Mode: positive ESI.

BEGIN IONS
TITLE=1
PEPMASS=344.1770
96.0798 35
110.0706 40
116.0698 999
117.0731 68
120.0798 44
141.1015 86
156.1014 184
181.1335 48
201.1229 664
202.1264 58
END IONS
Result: C15H26N3O6+; most likely C15H25N3O6 as [M+H]+. No structure assigned. Class: Carboxylic acids and derivatives. Observed at 226 s.
Fragment ions: 201.1229: C9H17N2O3+ (loss of C6H9NO3); 181.1335: C10H17N2O+ (loss of C5H9NO5); 156.1014: C8H14NO2+ (loss of C7H12N2O4); 141.1015: C7H13N2O+; 120.0798: C8H10N+; 116.0698: C5H10NO2+; 110.0706: C5H8N3+
Ranked candidates for C15H25N3O6 [M+H]+: 0.28 Asp-Ile-Pro, CCC(C)C(NC(=O)C(N)CC(=O)O)C(=O)N1CCCC1C(=O)O; 0.05 Asp-Leu-Pro, CC(C)CC(NC(=O)C(N)CC(=O)O)C(=O)N1CCCC1C(=O)O; 0.67 something else

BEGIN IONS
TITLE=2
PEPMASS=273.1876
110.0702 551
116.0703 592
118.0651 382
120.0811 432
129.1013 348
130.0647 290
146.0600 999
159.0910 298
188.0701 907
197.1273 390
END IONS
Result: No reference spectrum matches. No formula scored well. Observed at 227 s.

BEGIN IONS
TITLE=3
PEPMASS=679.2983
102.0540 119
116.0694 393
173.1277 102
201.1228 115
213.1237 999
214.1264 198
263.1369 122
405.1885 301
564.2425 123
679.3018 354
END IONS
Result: Ion formula probably C32H44N6NaO9+. Another ion of the same compound would help confirm this. Observed at 231 s.
Fragment ions: 679.3018: precursor; 116.0694: C5H10NO2+; 102.0540: C4H8NO2+

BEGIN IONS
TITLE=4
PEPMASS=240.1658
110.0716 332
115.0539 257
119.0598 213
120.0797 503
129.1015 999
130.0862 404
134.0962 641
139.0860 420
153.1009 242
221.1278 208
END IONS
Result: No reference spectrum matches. No formula scored well. Observed at 235 s.

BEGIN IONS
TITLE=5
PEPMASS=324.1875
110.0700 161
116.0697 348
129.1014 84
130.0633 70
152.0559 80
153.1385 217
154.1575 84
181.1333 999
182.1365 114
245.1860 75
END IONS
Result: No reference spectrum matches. No formula scored well. Fragments with one fitting formula: 154.1575 C10H20N+, 153.1385 C9H17N2+, 116.0697 C5H10NO2+. Observed at 238 s.

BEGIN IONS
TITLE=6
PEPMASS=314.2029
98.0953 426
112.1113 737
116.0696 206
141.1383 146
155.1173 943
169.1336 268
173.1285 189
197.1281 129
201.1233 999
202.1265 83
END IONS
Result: C15H28N3O4+; most likely C15H27N3O4 as [M+H]+. No structure assigned. Observed at 239 s.
Fragment ions: 201.1233: C9H17N2O3+ (loss of C6H11NO); 197.1281: C10H17N2O2+ (loss of C5H11NO2); 173.1285: C8H17N2O2+ (loss of C7H11NO2); 169.1336: C9H17N2O+ (loss of C6H11NO3); 155.1173: C8H15N2O+ (loss of C7H13NO3); 141.1383: C8H17N2+ (loss of C7H11NO4); 116.0696: C5H10NO2+ (loss of C10H18N2O2); 112.1113: C7H14N+; 98.0953: C6H12N+

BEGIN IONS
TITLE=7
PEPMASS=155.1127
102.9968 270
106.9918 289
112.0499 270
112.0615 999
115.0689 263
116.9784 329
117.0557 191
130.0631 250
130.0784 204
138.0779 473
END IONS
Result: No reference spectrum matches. No formula scored well. Observed at 241 s.

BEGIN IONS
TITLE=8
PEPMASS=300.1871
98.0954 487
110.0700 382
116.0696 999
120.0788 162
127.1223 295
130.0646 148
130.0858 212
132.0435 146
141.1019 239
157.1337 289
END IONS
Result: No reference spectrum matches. No formula scored well. Fragments with one fitting formula: 127.1223 C7H15N2+, 116.0696 C5H10NO2+, 98.0954 C6H12N+. Observed at 242 s.

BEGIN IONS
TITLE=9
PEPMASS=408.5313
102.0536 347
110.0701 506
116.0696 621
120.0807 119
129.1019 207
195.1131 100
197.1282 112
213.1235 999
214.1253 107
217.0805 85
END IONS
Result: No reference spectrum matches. No formula scored well. Fragments with one fitting formula: 116.0696 C5H10NO2+, 102.0536 C4H8NO2+. Observed at 243 s.

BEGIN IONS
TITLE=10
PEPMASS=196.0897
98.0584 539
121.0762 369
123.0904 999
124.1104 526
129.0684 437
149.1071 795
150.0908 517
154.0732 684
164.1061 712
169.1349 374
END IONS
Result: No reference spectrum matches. No formula scored well. Observed at 243 s.

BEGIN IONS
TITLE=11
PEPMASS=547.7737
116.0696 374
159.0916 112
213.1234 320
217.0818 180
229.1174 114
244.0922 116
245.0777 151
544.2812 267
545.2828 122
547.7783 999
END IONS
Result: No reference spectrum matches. No formula scored well. Fragments with one fitting formula: 116.0696 C5H10NO2+. Observed at 246 s.

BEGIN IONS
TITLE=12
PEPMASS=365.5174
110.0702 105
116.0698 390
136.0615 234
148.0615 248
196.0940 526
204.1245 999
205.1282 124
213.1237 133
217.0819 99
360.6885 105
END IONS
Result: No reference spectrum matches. No formula scored well. Fragments with one fitting formula: 116.0698 C5H10NO2+. Observed at 246 s.

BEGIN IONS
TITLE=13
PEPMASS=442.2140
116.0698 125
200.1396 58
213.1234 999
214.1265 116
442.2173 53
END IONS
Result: Ion formula probably C20H32N3O8+. Another ion of the same compound would help confirm this. Observed at 247 s.
Fragment ions: 442.2173: precursor; 213.1234: C10H17N2O3+; 116.0698: C5H10NO2+

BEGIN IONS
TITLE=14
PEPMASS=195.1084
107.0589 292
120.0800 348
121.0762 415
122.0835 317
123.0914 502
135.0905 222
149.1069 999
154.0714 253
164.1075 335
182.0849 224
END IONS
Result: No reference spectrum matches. No formula scored well. Observed at 248 s.

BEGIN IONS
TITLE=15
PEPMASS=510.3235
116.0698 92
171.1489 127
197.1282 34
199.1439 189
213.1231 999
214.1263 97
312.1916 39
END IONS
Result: [M+H]+ of C25H43N5O6; probably CC(C)C(N)C(=O)NC(C(=O)NC(C(=O)N1CCCC1C(=O)N1CCCC1C(=O)O)C(C)C)C(C)C or a near isomer. Observed at 250 s.
Fragment ions: 213.1231: C10H17N2O3+; 199.1439: C10H19N2O2+; 171.1489: C9H19N2O+; 116.0698: C5H10NO2+
Ranked candidates for C25H43N5O6 [M+H]+: 0.78 CC(C)C(N)C(=O)NC(C(=O)NC(C(=O)N1CCCC1C(=O)N1CCCC1C(=O)O)C(C)C)C(C)C; 0.22 something else

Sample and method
Sample origin: Photorhabdus or Xenorhabdus
Acquired on: impact
Preparation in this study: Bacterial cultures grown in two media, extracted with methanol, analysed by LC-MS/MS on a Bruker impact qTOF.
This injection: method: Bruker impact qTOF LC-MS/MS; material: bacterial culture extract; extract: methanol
Dataset: PhotoXeno Thai screen
